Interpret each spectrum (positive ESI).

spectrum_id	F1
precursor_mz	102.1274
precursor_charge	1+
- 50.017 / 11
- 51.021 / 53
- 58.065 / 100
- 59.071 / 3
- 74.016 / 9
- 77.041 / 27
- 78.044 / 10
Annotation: Likely formula C6H15N ([M+H]+, ion C6H16N+). Class: Organonitrogen compounds. (p = 0.87). It comes off at 80 s.
Peak formulas, by exact mass: 58.065: C3H8N+
Ranked candidates: 41% Triethylamine, CCN(CC)CC as [M+H]+ | 6% trimethyl(propyl)azanium, CCC[N+](C)(C)C as [M]+ | 5% N,N-dimethylbutylamine, CCCCN(C)C as [M+H]+ | 3% hexylamine, CCCCCCN as [M+H]+ | 45% not listed

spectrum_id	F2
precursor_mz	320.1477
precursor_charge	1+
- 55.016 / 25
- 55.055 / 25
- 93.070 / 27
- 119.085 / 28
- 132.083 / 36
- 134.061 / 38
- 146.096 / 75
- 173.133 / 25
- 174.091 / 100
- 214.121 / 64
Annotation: Best ion formula, uncertain: C17H22NO5+. (p = 0.57). It comes off at 78 s.
Peak formulas, by exact mass: 55.055: C4H7+ | 93.070: C7H9+ | 119.085: C9H11+ | 134.061: C8H8NO+ | 146.096: C10H12N+ | 173.133: C13H17+ | 174.091: C11H12NO+ | 214.121: C14H16NO+

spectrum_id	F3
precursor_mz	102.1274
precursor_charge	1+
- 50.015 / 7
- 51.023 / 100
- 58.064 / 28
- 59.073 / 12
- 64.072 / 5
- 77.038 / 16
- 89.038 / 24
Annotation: Likely formula C6H15N ([M+H]+, ion C6H16N+). It comes off at 80 s.

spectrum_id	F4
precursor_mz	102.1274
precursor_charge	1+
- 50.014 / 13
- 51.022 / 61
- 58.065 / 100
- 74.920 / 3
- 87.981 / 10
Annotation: Likely Triethylamine, CCN(CC)CC (C6H15N, [M+H]+). Class: Organonitrogen compounds. (p = 0.76). It comes off at 73 s.
Peak formulas, by exact mass: 58.065: C3H8N+
Ranked candidates for C6H15N [M+H]+: 76% Triethylamine, CCN(CC)CC | 24% not listed

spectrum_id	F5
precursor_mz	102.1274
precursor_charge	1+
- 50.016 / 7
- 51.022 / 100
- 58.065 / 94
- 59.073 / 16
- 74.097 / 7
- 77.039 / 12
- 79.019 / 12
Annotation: Likely formula C6H15N ([M+H]+, ion C6H16N+). It comes off at 79 s.

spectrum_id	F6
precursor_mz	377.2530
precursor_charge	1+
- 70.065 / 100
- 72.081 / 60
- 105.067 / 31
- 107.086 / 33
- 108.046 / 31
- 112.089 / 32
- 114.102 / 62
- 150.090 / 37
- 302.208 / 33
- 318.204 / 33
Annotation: By mass alone: 107.086 C8H11+, 72.081 C4H10N+, 70.065 C4H8N+. Often a marker: 70.065 (proline immonium); isomers are possible. Formula candidates: C20H33N4O3+ 0.13. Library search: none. It comes off at 82 s.

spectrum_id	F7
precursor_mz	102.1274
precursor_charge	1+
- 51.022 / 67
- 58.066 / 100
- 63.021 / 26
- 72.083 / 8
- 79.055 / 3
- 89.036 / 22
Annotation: Likely formula C6H15N ([M+H]+, ion C6H16N+). It comes off at 78 s.

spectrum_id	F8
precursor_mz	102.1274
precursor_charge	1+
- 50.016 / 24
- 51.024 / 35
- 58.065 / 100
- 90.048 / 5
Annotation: Likely Triethylamine, CCN(CC)CC (C6H15N, [M+H]+). Class: Organonitrogen compounds. (p = 0.76). It comes off at 73 s.
Peak formulas, by exact mass: 58.065: C3H8N+
Ranked candidates for C6H15N [M+H]+: 76% Triethylamine, CCN(CC)CC | 24% not listed

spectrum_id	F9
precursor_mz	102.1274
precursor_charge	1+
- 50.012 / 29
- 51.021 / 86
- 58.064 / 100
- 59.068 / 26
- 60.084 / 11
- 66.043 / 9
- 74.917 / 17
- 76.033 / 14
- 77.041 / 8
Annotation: Composition C6H16N+; not identified further. A better scan would help confirm this. Much of the strong signal is not assigned to this ion. It comes off at 79 s.

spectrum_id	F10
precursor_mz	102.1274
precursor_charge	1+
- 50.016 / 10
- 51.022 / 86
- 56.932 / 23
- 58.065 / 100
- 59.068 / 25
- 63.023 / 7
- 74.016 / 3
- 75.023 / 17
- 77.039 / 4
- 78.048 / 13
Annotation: Composition C6H16N+; not identified further. A better scan would help confirm this. It comes off at 77 s.

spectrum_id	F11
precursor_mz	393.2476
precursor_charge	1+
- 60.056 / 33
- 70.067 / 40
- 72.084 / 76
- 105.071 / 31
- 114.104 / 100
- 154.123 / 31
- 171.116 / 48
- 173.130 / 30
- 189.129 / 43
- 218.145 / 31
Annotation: By mass alone: 70.067 C4H8N+. Often a marker: 70.067 (proline immonium); isomers are possible. No confident formula. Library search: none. It comes off at 74 s.

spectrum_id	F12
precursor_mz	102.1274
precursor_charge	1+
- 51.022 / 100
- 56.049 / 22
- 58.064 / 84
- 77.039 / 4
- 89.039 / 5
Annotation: Likely formula C6H15N ([M+H]+, ion C6H16N+). It comes off at 75 s.

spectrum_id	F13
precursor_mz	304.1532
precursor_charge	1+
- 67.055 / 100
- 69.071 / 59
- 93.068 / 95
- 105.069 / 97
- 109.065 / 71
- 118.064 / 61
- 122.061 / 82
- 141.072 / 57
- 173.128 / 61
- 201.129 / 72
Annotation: Best ion formula, uncertain: C17H22NO4+. (p = 0.79). It comes off at 71 s.
Peak formulas, by exact mass: 67.055: C5H7+ | 69.071: C5H9+ | 105.069: C8H9+ | 109.065: C7H9O+ | 118.064: C8H8N+ | 122.061: C7H8NO+ | 201.129: C14H17O+

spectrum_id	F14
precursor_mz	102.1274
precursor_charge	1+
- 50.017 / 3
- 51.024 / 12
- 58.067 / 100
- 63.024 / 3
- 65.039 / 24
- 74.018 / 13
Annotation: Composition C6H16N+; not identified further. A better scan would help confirm this. Much of the strong signal is not assigned to this ion. It comes off at 78 s.

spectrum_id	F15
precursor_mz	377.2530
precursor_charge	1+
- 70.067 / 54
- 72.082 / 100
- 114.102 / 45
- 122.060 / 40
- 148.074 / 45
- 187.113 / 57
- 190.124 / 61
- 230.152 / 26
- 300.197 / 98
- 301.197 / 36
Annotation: By mass alone: 72.082 C4H10N+. Formula candidates: C20H33N4O3+ 0.09. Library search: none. It comes off at 72 s.

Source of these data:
Source given for the study: Marine sponges, algae and tunicates
Study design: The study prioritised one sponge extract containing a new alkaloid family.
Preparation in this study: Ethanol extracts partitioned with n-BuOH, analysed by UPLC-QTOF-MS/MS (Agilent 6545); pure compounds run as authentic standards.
Run details: method: UPLC-QTOF MS/MS, Agilent 6545; material: marine sponge n-BuOH extract; extract: n-BuOH partition of EtOH extract
Project: Marine Specimens Lab
